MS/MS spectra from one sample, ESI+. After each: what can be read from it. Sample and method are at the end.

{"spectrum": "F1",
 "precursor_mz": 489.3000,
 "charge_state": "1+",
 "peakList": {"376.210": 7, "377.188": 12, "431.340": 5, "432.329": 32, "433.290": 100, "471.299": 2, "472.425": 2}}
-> Ion formula probably C29H44O4P+. What was isolated is the M+2 isotope of that ion. It comes off at 11.7 min.

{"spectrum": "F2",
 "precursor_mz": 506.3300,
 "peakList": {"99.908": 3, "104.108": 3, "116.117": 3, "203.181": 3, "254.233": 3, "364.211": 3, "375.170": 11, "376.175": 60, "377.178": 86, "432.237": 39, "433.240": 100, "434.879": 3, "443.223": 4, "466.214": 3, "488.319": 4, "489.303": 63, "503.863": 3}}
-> Mass differences fit NH3 to 489.303. It comes off at 12.7 min.

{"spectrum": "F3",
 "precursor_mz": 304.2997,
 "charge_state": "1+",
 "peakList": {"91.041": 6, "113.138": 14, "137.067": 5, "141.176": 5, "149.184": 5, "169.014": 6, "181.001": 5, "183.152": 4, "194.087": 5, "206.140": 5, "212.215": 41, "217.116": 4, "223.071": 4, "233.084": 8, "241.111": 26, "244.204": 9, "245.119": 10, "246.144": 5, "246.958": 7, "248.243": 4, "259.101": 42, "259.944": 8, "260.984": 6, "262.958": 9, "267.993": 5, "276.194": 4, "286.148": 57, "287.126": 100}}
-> Composition C21H38N+; not identified further. A better scan would help confirm this. Much of the strong signal is not assigned to this ion. It comes off at 13.0 min.

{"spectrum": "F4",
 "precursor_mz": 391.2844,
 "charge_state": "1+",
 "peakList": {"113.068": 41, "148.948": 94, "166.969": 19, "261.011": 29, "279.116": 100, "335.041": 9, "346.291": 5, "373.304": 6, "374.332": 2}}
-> Ion formula probably C24H39O4+. A better scan would help confirm this. Much of the strong signal is not assigned to this ion. It comes off at 14.2 min.

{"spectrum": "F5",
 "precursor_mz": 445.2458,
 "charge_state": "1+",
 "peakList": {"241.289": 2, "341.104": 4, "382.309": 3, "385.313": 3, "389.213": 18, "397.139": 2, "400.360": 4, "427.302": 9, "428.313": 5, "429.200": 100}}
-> Reads as siloxane background ion. A better scan would help confirm this. It comes off at 14.4 min.

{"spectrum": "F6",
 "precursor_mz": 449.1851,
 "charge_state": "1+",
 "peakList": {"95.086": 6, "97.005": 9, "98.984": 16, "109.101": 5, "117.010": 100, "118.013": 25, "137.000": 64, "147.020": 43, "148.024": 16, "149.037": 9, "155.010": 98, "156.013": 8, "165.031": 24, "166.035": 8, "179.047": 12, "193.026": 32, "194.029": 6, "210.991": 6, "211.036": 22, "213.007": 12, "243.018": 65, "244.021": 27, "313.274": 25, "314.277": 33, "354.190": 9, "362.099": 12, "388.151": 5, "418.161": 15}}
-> Low-mass fragments fit 109.101 C8H13+, 95.086 C7H11+. It comes off at 14.5 min.

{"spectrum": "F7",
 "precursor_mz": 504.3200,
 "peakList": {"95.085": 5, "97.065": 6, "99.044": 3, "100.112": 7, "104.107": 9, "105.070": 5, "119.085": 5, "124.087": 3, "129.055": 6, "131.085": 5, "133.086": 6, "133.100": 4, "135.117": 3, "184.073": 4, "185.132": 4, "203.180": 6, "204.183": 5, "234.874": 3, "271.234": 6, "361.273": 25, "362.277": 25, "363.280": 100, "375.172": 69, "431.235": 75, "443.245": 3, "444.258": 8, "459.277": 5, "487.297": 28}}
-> Ion formula probably C29H47NO4P+. It comes off at 14.5 min.
Assigned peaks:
95.085 C7H11+
97.065 C6H9O+
105.070 C8H9+
131.085 C10H11+
203.180 C15H23+
375.172 C21H28O4P+
431.235 C25H36O4P+
487.297 C29H44O4P+
Candidates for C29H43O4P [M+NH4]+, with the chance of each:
0.32 CC(C)(C)c1cc2c(c(C(C)(C)C)c1)OP(=O)(O)Oc1c(cc(C(C)(C)C)cc1C(C)(C)C)C2
0.04 COP1(=O)Oc2c(cc(C(C)(C)C)cc2C(C)(C)C)-c2cc(C(C)(C)C)cc(C(C)(C)C)c2O1
0.64 other

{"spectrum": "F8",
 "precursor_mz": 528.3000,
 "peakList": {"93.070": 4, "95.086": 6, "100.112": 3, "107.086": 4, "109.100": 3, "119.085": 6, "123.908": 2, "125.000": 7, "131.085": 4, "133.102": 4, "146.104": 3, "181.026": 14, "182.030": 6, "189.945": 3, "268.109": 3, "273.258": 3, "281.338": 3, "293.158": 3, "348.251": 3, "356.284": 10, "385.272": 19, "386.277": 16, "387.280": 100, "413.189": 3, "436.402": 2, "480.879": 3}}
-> Low-mass fragments fit 119.085 C9H11+, 95.086 C7H11+. It comes off at 15.0 min.

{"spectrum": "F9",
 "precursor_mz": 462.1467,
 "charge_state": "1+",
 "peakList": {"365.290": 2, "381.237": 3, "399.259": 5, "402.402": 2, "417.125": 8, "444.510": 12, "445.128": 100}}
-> Reads as siloxane background ion. A better scan would help confirm this. It comes off at 16.0 min.

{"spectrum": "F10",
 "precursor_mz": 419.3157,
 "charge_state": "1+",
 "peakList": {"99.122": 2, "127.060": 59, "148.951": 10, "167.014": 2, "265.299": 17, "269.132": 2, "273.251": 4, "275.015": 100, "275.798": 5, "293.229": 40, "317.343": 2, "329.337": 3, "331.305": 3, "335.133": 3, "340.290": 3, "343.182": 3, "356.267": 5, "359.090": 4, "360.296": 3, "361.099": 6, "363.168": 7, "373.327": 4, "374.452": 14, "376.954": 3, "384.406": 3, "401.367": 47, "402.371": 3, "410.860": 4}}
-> Ion formula probably C26H43O4+. A better scan would help confirm this. Much of the strong signal is not assigned to this ion. It comes off at 16.0 min.

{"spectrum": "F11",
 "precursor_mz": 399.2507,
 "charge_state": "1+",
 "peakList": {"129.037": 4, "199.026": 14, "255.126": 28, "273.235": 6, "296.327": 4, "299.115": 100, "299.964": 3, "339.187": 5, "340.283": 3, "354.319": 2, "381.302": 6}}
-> Composition C18H40O7P+; not identified further. A better scan would help confirm this. Much of the strong signal is not assigned to this ion. It comes off at 16.2 min.

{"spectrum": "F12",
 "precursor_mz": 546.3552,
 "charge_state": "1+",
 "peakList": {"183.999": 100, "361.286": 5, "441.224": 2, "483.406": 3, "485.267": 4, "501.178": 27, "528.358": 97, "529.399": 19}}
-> Composition C28H53NO7P+; not identified further. A better scan would help confirm this. Much of the strong signal is not assigned to this ion. It comes off at 16.4 min.

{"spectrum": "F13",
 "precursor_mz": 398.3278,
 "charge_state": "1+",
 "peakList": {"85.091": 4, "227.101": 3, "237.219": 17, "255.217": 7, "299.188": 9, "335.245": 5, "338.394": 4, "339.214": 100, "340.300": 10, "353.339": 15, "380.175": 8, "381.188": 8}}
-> Composition C23H44NO4+; not identified further. A better scan would help confirm this. Much of the strong signal is not assigned to this ion. It comes off at 16.7 min.

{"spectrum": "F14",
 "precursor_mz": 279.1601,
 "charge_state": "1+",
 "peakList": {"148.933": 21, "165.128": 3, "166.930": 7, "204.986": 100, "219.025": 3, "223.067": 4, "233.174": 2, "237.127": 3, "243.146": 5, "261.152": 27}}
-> Ion formula probably C16H23O4+. A better scan would help confirm this. Much of the strong signal is not assigned to this ion. It comes off at 16.7 min.

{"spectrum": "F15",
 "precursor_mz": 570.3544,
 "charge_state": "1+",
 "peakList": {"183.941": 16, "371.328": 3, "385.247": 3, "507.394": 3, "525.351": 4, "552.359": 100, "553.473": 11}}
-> Composition C30H53NO7P+; not identified further. A better scan would help confirm this. Much of the strong signal is not assigned to this ion. It comes off at 17.3 min.

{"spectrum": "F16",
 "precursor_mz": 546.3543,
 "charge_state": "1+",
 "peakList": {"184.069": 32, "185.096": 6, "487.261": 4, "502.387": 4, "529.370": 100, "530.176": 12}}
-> Ion formula probably C28H53NO7P+. Much of the strong signal is not assigned to this ion. It comes off at 17.5 min.

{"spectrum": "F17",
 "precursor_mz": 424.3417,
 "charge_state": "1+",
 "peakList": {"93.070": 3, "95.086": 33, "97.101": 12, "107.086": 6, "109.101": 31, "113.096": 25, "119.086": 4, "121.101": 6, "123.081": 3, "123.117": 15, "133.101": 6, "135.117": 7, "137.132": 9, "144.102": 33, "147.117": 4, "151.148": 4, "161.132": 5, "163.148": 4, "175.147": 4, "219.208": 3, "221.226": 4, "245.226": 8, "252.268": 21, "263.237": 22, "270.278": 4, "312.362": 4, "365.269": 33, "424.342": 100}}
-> Ion formula probably C25H46NO4+. It comes off at 17.7 min.
Assigned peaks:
93.070 C7H9+
95.086 C7H11+
97.101 C7H13+
107.086 C8H11+
109.101 C8H13+
113.096 C7H13O+
119.086 C9H11+
121.101 C9H13+
123.081 C8H11O+
123.117 C9H15+
133.101 C10H13+
135.117 C10H15+
137.132 C10H17+
144.102 C7H14NO2+
147.117 C11H15+
151.148 C11H19+
161.132 C12H17+
163.148 C12H19+
221.226 C16H29+
245.226 C18H29+
252.268 C17H34N+
263.237 C18H31O+
270.278 C17H36NO+
365.269 C22H37O4+
424.342 precursor

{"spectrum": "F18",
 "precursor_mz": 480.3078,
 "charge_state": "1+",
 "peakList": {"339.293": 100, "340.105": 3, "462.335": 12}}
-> Ion formula probably C23H47NO7P+. It comes off at 18.1 min.

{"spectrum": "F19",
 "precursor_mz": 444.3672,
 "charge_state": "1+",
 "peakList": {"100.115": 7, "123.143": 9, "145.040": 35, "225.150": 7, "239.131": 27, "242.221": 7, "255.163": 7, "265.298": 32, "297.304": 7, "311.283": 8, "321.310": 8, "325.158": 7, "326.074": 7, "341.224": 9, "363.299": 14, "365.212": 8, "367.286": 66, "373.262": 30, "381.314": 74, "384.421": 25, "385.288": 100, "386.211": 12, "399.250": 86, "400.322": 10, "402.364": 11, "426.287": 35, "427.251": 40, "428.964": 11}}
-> Ion formula probably C25H50NO5+. It comes off at 18.3 min.

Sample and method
Species: Mus musculus
MS platform: LTQ Orbitrap Velos
Material: lung
Treatment: mock infection (PBS)
Time: 1 days
Method: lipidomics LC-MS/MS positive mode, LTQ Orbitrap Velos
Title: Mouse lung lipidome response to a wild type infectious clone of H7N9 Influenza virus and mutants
